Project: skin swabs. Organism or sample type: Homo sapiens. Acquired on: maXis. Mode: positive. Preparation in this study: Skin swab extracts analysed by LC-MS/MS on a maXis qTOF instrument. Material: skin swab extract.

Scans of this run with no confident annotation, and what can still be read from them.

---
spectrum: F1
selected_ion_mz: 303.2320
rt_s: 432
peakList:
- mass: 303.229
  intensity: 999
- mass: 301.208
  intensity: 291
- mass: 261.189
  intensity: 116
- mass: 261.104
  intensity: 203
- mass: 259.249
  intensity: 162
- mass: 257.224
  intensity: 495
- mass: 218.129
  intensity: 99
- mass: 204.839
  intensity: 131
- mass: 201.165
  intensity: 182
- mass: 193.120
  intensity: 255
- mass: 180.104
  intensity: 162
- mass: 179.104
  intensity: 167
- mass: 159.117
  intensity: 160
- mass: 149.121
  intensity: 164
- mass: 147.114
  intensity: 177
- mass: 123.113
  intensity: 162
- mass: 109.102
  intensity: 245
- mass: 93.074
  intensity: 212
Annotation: Ion C20H31O2+, likely [M+H]+ of C20H30O2; structure open.

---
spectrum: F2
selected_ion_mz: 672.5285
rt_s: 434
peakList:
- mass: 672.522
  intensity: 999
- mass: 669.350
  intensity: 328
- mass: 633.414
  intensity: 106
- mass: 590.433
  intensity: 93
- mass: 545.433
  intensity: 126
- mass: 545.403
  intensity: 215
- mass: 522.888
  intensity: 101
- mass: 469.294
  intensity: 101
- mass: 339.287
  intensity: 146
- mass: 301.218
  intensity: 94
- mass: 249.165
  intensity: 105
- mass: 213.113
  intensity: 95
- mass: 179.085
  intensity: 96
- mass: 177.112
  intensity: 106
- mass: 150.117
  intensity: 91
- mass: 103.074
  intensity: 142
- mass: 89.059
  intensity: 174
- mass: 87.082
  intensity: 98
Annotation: Tentative composition C34H74NO11+. This scan alone may not settle the call.

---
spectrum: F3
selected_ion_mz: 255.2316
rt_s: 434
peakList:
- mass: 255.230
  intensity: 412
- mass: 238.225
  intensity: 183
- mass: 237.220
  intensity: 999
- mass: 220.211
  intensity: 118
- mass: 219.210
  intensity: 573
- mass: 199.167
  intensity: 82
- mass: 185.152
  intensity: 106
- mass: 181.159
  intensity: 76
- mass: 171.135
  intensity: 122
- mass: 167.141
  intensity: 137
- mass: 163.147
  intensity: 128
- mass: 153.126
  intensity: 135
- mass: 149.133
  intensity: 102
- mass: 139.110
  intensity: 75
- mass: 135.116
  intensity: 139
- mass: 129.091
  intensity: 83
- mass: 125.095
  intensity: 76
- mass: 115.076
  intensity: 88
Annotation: Likely the lipid FA 16:1 (C16H30O2, [M+H]+).
Peak formulas, by exact mass: 255.230: C16H31O2+ precursor; 237.220: C16H29O+ loss of H2O; 219.210: C16H27+ loss of 2 H2O; 199.167: C12H23O2+ loss of C4H8; 185.152: C11H21O2+ loss of C5H10; 181.159: C12H21O+ loss of C4H10O; 167.141: C11H19O+ loss of C5H12O; 153.126: C10H17O+ loss of C6H14O; 139.110: C9H15O+ loss of C7H16O; 135.116: C10H15+ loss of C6H16O2; 129.091: C7H13O2+ loss of C9H18; 125.095: C8H13O+ loss of C8H18O; 115.076: C6H11O2+ loss of C10H20

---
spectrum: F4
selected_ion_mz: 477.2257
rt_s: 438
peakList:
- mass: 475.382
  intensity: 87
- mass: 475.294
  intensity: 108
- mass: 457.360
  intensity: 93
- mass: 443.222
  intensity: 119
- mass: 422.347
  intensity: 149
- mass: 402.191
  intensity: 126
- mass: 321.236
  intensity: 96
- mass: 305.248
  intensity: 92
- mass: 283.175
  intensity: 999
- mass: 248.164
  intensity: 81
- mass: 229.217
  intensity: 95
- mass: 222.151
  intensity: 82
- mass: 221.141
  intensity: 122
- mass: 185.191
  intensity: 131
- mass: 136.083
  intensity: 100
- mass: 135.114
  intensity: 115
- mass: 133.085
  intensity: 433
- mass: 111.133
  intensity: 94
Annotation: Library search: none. Formula candidates: C25H34KN4O3+ 0.66. Top candidate: [M+K]+ of C25H34N4O3. If C25H34KN4O3+: main product ions: 402.191 C23H29KN3O+, 321.236 C22H29N2+, 248.164 C15H22NO2+, 229.217 C14H29O2+, 222.151 C13H20NO2+, 185.191 C12H25O+, 135.114 C5H15N2O2+. Neutral losses: C2H5NO2 to 402.191.

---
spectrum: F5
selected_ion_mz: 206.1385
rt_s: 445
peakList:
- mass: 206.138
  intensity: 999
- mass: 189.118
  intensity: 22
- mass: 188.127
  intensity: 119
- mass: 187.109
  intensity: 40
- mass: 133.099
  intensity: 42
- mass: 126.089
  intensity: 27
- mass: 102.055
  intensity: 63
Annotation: Tentatively Dexpanthenol, CC(C)(CO)C(O)C(=O)NCCCO or a related isomer (C9H19NO4, [M+H]+).
Peak formulas, by exact mass: 206.138: C9H20NO4+ precursor; 188.127: C9H18NO3+ loss of H2O; 102.055: C4H8NO2+ loss of C5H12O2
Possible structures for C9H19NO4 [M+H]+ (probability): Dexpanthenol, CC(C)(CO)C(O)C(=O)NCCCO 0.22; CC(C)CC(NC(C)C(O)O)C(=O)O 0.18; other 0.60

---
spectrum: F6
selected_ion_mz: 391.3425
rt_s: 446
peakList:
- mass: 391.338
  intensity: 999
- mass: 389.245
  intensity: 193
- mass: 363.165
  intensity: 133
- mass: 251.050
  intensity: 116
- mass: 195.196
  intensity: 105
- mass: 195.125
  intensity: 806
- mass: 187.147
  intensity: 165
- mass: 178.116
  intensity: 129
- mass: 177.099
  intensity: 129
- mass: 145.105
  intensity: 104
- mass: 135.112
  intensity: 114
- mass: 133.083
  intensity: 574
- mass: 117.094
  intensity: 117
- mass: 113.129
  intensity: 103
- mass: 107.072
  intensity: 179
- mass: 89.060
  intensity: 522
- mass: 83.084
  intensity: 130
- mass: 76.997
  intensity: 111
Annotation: Composition C22H47O5+; not identified further. This scan alone may not settle the call.

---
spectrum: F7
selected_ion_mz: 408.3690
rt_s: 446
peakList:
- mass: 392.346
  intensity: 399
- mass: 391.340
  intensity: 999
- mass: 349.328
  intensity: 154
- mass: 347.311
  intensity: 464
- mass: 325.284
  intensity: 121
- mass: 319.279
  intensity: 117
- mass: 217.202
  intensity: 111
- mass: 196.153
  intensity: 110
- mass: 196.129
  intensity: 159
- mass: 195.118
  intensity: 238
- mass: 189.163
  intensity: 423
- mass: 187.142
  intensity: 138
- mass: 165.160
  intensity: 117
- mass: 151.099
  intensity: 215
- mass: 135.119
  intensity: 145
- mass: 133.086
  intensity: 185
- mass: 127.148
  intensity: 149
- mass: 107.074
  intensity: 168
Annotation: Tentatively 2-[2-[2-(2-tetradecoxyethoxy)ethoxy]ethoxy]ethanol, CCCCCCCCCCCCCCOCCOCCOCCOCCO or a related isomer (C22H46O5, [M+NH4]+). Likely class: Organooxygen compounds. This scan alone may not settle the call.
Peak formulas, by exact mass: 391.340: C22H47O5+ loss of NH3; 347.311: C20H43O4+ loss of C2H7NO; 189.163: C14H21+; 127.148: C9H19+
Possible structures for C22H46O5 [M+NH4]+ (probability): 2-[2-[2-(2-tetradecoxyethoxy)ethoxy]ethoxy]ethanol, CCCCCCCCCCCCCCOCCOCCOCCOCCO 0.57; other 0.43

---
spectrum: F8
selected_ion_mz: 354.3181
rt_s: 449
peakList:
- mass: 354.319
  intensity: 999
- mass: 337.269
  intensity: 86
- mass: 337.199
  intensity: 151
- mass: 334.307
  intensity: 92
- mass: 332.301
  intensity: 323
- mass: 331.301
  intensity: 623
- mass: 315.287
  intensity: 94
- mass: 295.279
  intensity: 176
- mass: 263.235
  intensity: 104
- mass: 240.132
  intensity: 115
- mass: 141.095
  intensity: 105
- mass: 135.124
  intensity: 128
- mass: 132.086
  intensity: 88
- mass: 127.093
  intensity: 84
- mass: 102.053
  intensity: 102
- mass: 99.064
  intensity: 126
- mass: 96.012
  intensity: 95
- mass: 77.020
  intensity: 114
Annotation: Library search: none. No formula scored well. By mass alone: 102.053 C4H8NO2+, 99.064 C3H7N4+.
